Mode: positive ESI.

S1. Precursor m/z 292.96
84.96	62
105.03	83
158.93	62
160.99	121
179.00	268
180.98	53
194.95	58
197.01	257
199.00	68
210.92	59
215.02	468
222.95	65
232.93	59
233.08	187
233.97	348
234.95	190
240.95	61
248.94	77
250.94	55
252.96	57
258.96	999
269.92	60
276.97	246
Likely inorganic or metal-containing ion. RT 26 s.

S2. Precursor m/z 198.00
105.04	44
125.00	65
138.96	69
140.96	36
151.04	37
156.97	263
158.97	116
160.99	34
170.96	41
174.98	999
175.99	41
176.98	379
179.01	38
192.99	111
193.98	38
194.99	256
Likely inorganic or metal-containing ion. RT 41 s.

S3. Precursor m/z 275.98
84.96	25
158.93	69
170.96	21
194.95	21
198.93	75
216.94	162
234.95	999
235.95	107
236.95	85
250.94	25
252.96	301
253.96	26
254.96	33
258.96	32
Likely inorganic or metal-containing ion. RT 45 s.

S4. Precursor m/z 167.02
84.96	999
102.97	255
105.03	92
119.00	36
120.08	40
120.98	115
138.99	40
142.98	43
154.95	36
Likely inorganic or metal-containing ion. RT 57 s.

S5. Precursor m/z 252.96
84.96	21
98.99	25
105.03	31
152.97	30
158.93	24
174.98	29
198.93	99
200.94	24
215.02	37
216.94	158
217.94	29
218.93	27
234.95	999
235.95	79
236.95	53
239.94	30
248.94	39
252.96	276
Likely inorganic or metal-containing ion. RT 70 s.

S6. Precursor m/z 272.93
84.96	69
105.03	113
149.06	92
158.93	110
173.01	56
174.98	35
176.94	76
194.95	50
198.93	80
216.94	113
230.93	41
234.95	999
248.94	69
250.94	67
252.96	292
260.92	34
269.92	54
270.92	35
Likely inorganic or metal-containing ion. RT 112 s.

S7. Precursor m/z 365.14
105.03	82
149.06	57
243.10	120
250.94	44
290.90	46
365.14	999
Tentative composition C20H22NaO5+. RT 121 s.

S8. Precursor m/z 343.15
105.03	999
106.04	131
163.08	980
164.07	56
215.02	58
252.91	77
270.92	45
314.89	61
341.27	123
Likely Di(propylene glycol) dibenzoate, CC(COCC(C)OC(=O)c1ccccc1)OC(=O)c1ccccc1 or a close isomer (C20H22O5, [M+H]+). RT 122 s.
Chance of each structure for C20H22O5 [M+H]+: Di(propylene glycol) dibenzoate, CC(COCC(C)OC(=O)c1ccccc1)OC(=O)c1ccccc1 (30%) | 2-(2-benzoyloxypropoxy)propyl benzoate, CC(COC(=O)c1ccccc1)OCC(C)OC(=O)c1ccccc1 (11%) | 3-(3-benzoyloxypropoxy)propyl benzoate, O=C(OCCCOCCCOC(=O)c1ccccc1)c1ccccc1 (10%) | 2-(1-benzoyloxypropan-2-yloxy)propyl benzoate, CC(COC(=O)c1ccccc1)OC(C)COC(=O)c1ccccc1 (9%) | none of these (40%)

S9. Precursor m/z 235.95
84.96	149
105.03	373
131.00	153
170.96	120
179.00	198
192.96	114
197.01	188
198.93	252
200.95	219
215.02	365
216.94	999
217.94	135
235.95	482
Likely inorganic or metal-containing ion. RT 135 s.

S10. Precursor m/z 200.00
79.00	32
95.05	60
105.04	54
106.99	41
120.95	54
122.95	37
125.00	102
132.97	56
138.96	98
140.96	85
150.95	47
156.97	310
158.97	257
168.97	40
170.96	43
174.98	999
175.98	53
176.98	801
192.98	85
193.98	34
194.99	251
Likely inorganic or metal-containing ion. RT 140 s.

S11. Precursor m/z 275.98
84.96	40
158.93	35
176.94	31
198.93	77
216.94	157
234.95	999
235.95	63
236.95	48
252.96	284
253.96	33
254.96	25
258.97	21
Likely inorganic or metal-containing ion. RT 141 s.

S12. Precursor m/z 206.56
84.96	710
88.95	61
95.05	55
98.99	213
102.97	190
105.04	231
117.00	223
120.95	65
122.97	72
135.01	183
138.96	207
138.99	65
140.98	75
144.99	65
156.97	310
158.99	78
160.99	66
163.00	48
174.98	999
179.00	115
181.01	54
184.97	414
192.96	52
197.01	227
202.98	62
Likely inorganic or metal-containing ion. RT 178 s.

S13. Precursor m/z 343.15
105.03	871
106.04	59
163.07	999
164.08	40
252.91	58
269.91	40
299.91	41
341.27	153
Likely Di(propylene glycol) dibenzoate, CC(COCC(C)OC(=O)c1ccccc1)OC(=O)c1ccccc1 or a close isomer (C20H22O5, [M+H]+). RT 185 s.
Chance of each structure for C20H22O5 [M+H]+: Di(propylene glycol) dibenzoate, CC(COCC(C)OC(=O)c1ccccc1)OC(=O)c1ccccc1 (30%) | 2-(2-benzoyloxypropoxy)propyl benzoate, CC(COC(=O)c1ccccc1)OCC(C)OC(=O)c1ccccc1 (11%) | 3-(3-benzoyloxypropoxy)propyl benzoate, O=C(OCCCOCCCOC(=O)c1ccccc1)c1ccccc1 (10%) | 2-(1-benzoyloxypropan-2-yloxy)propyl benzoate, CC(COC(=O)c1ccccc1)OC(C)COC(=O)c1ccccc1 (9%) | none of these (40%)

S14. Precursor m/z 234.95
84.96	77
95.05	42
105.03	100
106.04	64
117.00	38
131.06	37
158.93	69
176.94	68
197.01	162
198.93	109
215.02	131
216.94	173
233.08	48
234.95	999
Reads as iron adduct ion (FeC9H7O2S+). RT 196 s.

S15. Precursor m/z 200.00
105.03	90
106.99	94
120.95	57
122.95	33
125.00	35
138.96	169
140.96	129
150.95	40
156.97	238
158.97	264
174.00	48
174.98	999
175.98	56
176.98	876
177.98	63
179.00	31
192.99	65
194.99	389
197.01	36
Likely inorganic or metal-containing ion. RT 206 s.

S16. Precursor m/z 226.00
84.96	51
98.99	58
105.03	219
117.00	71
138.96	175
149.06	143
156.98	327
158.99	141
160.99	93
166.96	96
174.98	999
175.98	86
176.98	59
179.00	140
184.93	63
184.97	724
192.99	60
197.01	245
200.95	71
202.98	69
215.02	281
Likely inorganic or metal-containing ion. RT 213 s.

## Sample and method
Instrument: maXis
Study design: Human fecal metabolomics study related to diabetes, with MZmine processed outputs.
Run details: method: maXis instrument, LC-MS; run type: blank
Study: SEED Grants B0016 - - Fecal MZmine Outputs ONLY
